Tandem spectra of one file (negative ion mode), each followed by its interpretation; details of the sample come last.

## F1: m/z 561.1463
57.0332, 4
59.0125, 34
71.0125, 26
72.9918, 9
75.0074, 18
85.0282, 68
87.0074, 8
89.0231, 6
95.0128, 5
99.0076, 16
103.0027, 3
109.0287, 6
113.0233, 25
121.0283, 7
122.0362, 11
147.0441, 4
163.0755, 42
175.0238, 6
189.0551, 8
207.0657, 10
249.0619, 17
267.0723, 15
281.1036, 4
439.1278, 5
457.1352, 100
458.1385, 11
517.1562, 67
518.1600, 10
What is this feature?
Precursor loses CO2 to 517.1562. Fragments with one fitting formula: 122.0362 C5H4N3O-. Formula: undetermined. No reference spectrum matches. CE 27.5.

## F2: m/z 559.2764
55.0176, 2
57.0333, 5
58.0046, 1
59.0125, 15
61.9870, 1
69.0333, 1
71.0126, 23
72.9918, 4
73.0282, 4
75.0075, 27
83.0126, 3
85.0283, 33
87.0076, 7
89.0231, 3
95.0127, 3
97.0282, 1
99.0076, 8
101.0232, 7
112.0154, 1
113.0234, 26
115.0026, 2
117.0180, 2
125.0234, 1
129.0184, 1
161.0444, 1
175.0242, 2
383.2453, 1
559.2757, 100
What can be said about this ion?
Formula candidates: C28H39N4O8- (score 0.08, explains 93%). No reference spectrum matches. CE 27.5.

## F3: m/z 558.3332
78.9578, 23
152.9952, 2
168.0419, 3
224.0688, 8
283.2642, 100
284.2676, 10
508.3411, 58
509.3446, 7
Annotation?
Probably LPC 18:0, C26H54NO7P, as [M+Cl]-. Estimated probability 0.85. CE 27.5.
Peak assignments: 283.2642 = C18H35O2-

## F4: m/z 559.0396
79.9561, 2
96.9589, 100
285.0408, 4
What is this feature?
Reads as inorganic or metal-containing ion. Estimated probability 0.80. CE 27.5.

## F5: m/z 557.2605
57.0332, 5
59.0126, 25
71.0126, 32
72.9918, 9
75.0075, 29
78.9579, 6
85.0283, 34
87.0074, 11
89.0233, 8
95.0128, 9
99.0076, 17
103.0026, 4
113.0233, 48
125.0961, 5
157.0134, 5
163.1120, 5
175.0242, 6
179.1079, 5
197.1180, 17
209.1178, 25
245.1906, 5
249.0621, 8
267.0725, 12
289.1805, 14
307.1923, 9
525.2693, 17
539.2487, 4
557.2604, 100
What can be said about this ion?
Ion formula C27H41O12-; adduct and structure open. CE 27.5.

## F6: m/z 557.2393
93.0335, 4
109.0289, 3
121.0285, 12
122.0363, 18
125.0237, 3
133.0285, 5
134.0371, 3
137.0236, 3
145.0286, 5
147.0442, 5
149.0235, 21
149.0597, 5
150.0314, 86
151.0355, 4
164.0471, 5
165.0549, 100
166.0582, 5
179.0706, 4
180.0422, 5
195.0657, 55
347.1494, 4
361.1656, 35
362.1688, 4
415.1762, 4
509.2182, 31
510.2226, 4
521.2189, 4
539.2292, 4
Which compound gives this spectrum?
Fragments with one fitting formula: 150.0314 C6H4N3O2-, 122.0363 C5H4N3O-. Formula: undetermined. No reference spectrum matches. CE 27.5.

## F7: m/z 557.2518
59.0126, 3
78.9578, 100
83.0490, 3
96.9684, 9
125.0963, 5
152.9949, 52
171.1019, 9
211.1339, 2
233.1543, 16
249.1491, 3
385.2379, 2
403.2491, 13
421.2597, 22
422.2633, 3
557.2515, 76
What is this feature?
Tentative composition C27H42O10P-. Estimated probability 0.57. CE 27.5.
Peak assignments: 557.2515 = precursor; 421.2597 = C24H37O6-; 403.2491 = C24H35O5-; 233.1543 = C15H21O2-; 171.1019 = C9H15O3-; 152.9949 = C3H6O5P-; 125.0963 = C8H13O-

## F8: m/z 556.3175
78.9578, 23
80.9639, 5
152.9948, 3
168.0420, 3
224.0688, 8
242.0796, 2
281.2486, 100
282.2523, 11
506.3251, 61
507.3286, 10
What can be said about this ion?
Tentatively the lipid LPC 18:1 (C26H52NO7P, [M+Cl]-). Estimated probability 0.57. CE 27.5.
Peak assignments: 281.2486 = C18H33O2-

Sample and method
Organism listed for the study: Indigofera bungeana
Instrument: Q Exactive
Title: Reference metabolome of Indigofera bungeana, several tissues, redundant spectra removed
